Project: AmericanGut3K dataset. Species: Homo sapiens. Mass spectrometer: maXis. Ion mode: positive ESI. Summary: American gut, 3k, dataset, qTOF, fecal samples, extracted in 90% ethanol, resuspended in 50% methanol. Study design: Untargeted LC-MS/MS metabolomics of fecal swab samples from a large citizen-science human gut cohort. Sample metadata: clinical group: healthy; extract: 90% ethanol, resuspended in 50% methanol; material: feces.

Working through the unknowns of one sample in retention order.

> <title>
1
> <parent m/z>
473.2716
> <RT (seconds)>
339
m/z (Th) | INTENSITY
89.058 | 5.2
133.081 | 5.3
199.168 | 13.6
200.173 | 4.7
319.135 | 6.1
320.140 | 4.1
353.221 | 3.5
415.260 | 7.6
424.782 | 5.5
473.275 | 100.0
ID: No confident match or formula.

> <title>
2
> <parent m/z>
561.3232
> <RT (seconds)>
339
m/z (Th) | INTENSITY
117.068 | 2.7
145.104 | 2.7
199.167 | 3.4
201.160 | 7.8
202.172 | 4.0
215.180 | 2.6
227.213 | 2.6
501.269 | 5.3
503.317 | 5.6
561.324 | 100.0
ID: The ion is C26H50NaO11+. This scan alone may not settle the call.

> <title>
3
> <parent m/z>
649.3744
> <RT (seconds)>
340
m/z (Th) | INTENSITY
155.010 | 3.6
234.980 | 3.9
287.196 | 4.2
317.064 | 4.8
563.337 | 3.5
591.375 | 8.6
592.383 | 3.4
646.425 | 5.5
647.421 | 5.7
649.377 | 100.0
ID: Best ion formula, uncertain: C30H58NaO13+. This scan alone may not settle the call.

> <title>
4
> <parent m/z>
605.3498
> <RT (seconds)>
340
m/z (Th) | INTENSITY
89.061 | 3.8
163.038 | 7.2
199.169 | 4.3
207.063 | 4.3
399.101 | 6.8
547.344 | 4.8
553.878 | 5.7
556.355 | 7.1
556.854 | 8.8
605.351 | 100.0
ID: The ion is C28H54NaO12+. This scan alone may not settle the call.

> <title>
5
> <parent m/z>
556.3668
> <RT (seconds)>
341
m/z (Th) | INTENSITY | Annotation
87.043 | 17.2 | 
103.040 | 17.2 | C4H7O3+
133.085 | 21.2 | C6H13O3+
171.138 | 66.7 | C10H19O2+
199.169 | 99.1 | C12H23O2+
474.349 | 16.6 | 
501.338 | 17.9 | 
512.326 | 16.6 | 
512.828 | 16.3 | 
556.364 | 100.0 | C26H54NO11+ precursor
ID: Tentatively CCCCCCCCCC(=O)OCCOCCOCCOCCOCCOCCOCCOCC(=O)O (C26H50O11, [M+NH4]+). Class: Carboxylic acids and derivatives. This scan alone may not settle the call. (p = 0.69).
Ranked candidates for C26H50O11 [M+NH4]+: CCCCCCCCCC(=O)OCCOCCOCCOCCOCCOCCOCCOCC(=O)O 0.69; not listed 0.31

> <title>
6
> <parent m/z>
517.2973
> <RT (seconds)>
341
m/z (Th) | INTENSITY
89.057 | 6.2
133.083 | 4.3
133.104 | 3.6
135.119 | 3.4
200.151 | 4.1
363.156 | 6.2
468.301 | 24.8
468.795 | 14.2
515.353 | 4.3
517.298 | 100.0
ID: Best ion formula, uncertain: C24H46NaO10+. This scan alone may not settle the call.

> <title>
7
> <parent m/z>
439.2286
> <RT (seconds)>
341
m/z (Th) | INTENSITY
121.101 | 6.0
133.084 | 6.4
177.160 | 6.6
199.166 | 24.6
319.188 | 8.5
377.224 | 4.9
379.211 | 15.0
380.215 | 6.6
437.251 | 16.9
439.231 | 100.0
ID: The ion is C21H36NaO8+. This scan alone may not settle the call.

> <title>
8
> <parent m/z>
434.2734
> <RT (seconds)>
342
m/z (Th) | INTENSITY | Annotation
107.084 | 28.5 | 
121.103 | 14.0 | 
135.115 | 13.8 | 
177.164 | 100.0 | C13H21+
237.176 | 17.5 | 
297.205 | 71.0 | C17H29O4+
298.204 | 20.9 | 
357.226 | 63.7 | C19H33O6+
358.224 | 26.0 | 
377.233 | 20.0 | 
ID: Best ion formula, uncertain: C21H40NO8+. This scan alone may not settle the call. (p = 0.81)

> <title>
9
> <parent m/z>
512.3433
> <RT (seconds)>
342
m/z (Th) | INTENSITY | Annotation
103.037 | 11.8 | 
131.071 | 9.4 | 
133.084 | 9.5 | 
171.138 | 100.0 | C10H19O2+
199.168 | 26.5 | C12H23O2+
339.291 | 24.9 | 
430.331 | 11.5 | 
445.855 | 10.1 | 
465.822 | 10.8 | 
512.348 | 44.0 | C24H50NO10+ precursor
ID: Tentatively CCCCCCCCCC(=O)OCCOCCOCCOCCOCCOCCOCC(=O)O (C24H46O10, [M+NH4]+). This scan alone may not settle the call. (p = 0.53).
Ranked candidates for C24H46O10 [M+NH4]+: CCCCCCCCCC(=O)OCCOCCOCCOCCOCCOCCOCC(=O)O 0.53; not listed 0.47

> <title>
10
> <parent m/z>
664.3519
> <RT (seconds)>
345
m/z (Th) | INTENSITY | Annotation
199.125 | 25.6 | 
227.178 | 100.0 | C17H23+
228.179 | 26.1 | 
287.198 | 25.9 | 
494.263 | 23.3 | C28H36N3O5+
527.279 | 38.9 | 
587.310 | 68.8 | 
588.318 | 23.0 | 
609.289 | 23.9 | C35H39N5O5+•
664.343 | 53.7 | C39H46N5O5+ precursor
ID: Best ion formula, uncertain: C39H46N5O5+. This scan alone may not settle the call. (p = 0.69)

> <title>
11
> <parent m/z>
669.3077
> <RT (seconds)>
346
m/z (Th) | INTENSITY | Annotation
133.086 | 4.5 | C6H13O3+
227.180 | 13.9 | C17H23+
359.222 | 4.9 | C22H31O4+
489.244 | 4.8 | C25H38NaO8+
549.267 | 9.5 | 
609.287 | 22.7 | C29H46NaO12+
610.299 | 6.6 | C31H46O12+•
620.416 | 4.8 | 
667.334 | 20.6 | 
669.309 | 100.0 | C31H50NaO14+ precursor
ID: Best ion formula, uncertain: C31H50NaO14+. (p = 0.71)

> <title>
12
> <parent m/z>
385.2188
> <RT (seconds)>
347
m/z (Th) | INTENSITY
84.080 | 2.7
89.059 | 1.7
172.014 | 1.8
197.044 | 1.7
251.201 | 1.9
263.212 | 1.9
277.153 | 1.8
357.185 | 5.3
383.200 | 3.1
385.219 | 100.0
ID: Low-mass fragments fit 89.059 C4H9O2+, 84.080 C5H10N+. Often a marker: 89.059 (polyethylene glycol unit), 84.080 (lysine or pipecolate immonium); isomers are possible.

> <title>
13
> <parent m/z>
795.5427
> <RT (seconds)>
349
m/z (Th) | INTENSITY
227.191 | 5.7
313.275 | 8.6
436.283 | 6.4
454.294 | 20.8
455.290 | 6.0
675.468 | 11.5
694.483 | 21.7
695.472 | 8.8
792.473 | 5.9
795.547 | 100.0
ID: Best ion formula, uncertain: C39H80NaO14+. Another ion of the same compound would help confirm this.

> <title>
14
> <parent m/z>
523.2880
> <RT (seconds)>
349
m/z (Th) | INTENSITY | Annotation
133.101 | 20.2 | C10H13+
203.178 | 29.8 | C15H23+
263.203 | 19.7 | 
345.199 | 22.9 | 
383.245 | 20.2 | 
405.225 | 44.2 | 
443.258 | 16.9 | 
465.245 | 39.5 | 
521.280 | 28.9 | 
523.289 | 100.0 | C26H44NaO9+ precursor
ID: Likely formula C26H44O9 ([M+Na]+, ion C26H44NaO9+). (p = 0.81)

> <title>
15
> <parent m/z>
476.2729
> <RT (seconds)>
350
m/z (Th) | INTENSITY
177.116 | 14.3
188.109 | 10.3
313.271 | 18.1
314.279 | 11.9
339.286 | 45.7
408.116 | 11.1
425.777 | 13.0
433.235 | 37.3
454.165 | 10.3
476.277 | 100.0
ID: Tentatively the lipid LPE 16:0 (C21H44NO7P, [M+Na]+).

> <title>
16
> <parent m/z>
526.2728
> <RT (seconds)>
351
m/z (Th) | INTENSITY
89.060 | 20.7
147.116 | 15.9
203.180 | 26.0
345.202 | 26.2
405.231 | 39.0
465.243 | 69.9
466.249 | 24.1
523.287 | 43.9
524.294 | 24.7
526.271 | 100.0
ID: Low-mass fragments fit 147.116 C11H15+, 89.060 C4H9O2+. Often a marker: 89.060 (polyethylene glycol unit); isomers are possible.

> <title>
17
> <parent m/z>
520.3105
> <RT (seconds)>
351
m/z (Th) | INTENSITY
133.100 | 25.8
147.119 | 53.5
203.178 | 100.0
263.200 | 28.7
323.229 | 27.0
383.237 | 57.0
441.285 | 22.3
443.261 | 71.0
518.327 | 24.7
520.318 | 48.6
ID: The ion is C25H46NO10+. This scan alone may not settle the call.

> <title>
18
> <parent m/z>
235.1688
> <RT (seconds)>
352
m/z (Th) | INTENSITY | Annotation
135.066 | 1.8 | 
173.045 | 1.0 | 
179.105 | 16.7 | C11H15O2+
180.106 | 1.3 | 
188.092 | 1.5 | 
188.926 | 1.6 | 
189.020 | 1.4 | 
208.119 | 2.3 | 
219.122 | 1.9 | 
235.168 | 100.0 | C15H23O2+ precursor
ID: Best ion formula, uncertain: C15H23O2+. (p = 0.84)

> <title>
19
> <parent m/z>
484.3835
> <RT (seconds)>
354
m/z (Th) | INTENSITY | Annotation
85.101 | 12.3 | C6H13+
89.058 | 46.0 | 
133.086 | 38.3 | C6H13O3+
177.110 | 32.3 | 
283.175 | 10.6 | C12H27O7+
327.198 | 25.1 | 
467.359 | 100.0 | C24H51O8+
468.363 | 26.0 | 
469.358 | 9.0 | 
484.385 | 74.5 | C24H54NO8+ precursor
ID: Best ion formula, uncertain: C24H54NO8+. This scan alone may not settle the call. (p = 0.69).
Ranked candidates for C24H50O8 [M+NH4]+: CCCCCCCCCCOCCOCCOCCOCCOCCOCCOCCO 0.24; not listed 0.76

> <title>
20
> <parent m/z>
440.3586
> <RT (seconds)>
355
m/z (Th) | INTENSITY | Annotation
89.059 | 29.6 | C4H9O2+
133.086 | 23.2 | C6H13O3+
177.113 | 22.7 | 
177.161 | 25.6 | 
283.172 | 17.6 | 
319.188 | 19.1 | 
379.213 | 27.6 | 
423.332 | 100.0 | C22H47O7+
424.336 | 31.1 | 
440.359 | 47.0 | C22H50NO7+ precursor
ID: Tentatively CCCCCCCCCCOCCOCCOCCOCCOCCOCCO or a related isomer (C22H46O7, [M+NH4]+). This scan alone may not settle the call. (p = 0.62).
Ranked candidates for C22H46O7 [M+NH4]+: CCCCCCCCCCOCCOCCOCCOCCOCCOCCO 0.62; not listed 0.38

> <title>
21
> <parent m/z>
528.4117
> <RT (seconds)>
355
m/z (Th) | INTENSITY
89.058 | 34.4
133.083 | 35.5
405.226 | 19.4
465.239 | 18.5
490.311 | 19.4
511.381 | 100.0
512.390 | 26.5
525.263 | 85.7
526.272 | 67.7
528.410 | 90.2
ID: Best ion formula, uncertain: C26H58NO9+. This scan alone may not settle the call.

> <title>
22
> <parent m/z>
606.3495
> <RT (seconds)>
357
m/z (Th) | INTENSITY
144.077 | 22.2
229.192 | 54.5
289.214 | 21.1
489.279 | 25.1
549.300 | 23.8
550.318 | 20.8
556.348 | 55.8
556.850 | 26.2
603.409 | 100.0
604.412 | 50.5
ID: Best ion formula, uncertain: C29H52NO12+. This scan alone may not settle the call.

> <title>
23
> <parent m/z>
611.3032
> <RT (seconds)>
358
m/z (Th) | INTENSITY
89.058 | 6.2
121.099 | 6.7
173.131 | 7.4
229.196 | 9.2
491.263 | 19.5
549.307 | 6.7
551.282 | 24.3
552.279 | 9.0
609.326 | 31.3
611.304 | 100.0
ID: Best ion formula, uncertain: C29H48NaO12+. This scan alone may not settle the call.

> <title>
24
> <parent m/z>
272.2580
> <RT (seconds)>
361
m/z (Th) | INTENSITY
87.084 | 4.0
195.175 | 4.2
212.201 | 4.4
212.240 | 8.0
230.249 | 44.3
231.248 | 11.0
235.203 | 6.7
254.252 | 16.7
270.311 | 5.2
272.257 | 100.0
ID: The ion is C16H34NO2+. This scan alone may not settle the call.

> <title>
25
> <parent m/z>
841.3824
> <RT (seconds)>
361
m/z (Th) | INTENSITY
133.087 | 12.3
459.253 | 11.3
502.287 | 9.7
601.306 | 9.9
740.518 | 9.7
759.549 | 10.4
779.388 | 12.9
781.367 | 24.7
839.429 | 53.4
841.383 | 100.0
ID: Best ion formula, uncertain: C41H54N8NaO10+. This scan alone may not settle the call.

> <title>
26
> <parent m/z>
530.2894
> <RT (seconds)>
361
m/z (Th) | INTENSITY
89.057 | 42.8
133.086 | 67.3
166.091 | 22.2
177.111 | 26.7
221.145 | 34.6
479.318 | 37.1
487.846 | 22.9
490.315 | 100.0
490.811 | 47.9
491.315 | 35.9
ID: Low-mass fragments fit 133.086 C6H13O3+. Often a marker: 133.086 (polyethylene glycol unit); isomers are possible.

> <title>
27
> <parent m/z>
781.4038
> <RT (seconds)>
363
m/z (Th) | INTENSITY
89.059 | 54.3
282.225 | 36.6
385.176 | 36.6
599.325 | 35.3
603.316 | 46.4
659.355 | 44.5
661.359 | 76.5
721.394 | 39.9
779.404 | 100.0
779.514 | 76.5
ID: Low-mass fragments fit 89.059 C4H9O2+. Often a marker: 89.059 (polyethylene glycol unit); isomers are possible.

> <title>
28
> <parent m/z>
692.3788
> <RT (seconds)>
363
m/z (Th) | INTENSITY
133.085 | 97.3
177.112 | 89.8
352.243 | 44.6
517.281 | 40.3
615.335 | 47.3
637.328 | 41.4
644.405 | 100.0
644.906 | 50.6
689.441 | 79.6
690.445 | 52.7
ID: Not annotated.

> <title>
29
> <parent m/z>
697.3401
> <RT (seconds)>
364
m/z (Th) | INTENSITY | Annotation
133.083 | 6.0 | 
255.209 | 6.2 | 
457.253 | 7.4 | C25H38NaO6+
517.278 | 6.8 | C27H42NaO8+
577.297 | 7.6 | 
637.320 | 24.1 | 
694.352 | 6.6 | 
695.361 | 27.1 | 
695.450 | 7.5 | 
697.341 | 100.0 | C33H54NaO14+ precursor
ID: Best ion formula, uncertain: C33H54NaO14+. This scan alone may not settle the call. (p = 0.81)

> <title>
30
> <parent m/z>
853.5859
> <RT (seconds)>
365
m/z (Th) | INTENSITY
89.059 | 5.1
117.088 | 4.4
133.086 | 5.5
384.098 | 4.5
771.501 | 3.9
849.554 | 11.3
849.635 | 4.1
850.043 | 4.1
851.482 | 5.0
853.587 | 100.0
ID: Best ion formula, uncertain: C42H86NaO15+. Another ion of the same compound would help confirm this.

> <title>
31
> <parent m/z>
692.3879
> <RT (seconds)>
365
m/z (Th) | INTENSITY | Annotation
89.060 | 74.4 | C4H9O2+
133.084 | 100.0 | 
177.111 | 34.7 | 
221.139 | 35.3 | C10H21O5+
255.212 | 32.8 | C19H27+
613.350 | 26.6 | 
615.339 | 75.0 | C31H51O12+
635.350 | 36.6 | C30H53NO13+•
689.438 | 52.5 | 
690.449 | 63.8 | 
ID: Best ion formula, uncertain: C33H58NO14+. This scan alone may not settle the call. (p = 0.79)

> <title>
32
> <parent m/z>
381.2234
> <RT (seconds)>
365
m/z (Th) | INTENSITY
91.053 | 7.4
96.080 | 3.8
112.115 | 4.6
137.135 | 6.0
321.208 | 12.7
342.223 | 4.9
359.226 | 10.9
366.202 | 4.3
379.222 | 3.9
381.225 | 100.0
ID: Best ion formula, uncertain: C19H34NaO6+. This scan alone may not settle the call.

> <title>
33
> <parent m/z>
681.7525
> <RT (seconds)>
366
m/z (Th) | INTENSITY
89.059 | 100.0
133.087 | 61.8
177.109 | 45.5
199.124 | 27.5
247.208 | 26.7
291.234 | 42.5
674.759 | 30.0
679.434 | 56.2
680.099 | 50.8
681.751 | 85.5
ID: Low-mass fragments fit 89.059 C4H9O2+. Often a marker: 89.059 (polyethylene glycol unit); isomers are possible.

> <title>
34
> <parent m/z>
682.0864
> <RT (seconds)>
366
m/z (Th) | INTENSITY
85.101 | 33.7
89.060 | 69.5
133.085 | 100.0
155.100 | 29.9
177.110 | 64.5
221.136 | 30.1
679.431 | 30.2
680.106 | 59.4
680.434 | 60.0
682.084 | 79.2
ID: Low-mass fragments fit 89.060 C4H9O2+, 85.101 C6H13+. Often a marker: 89.060 (polyethylene glycol unit); isomers are possible.
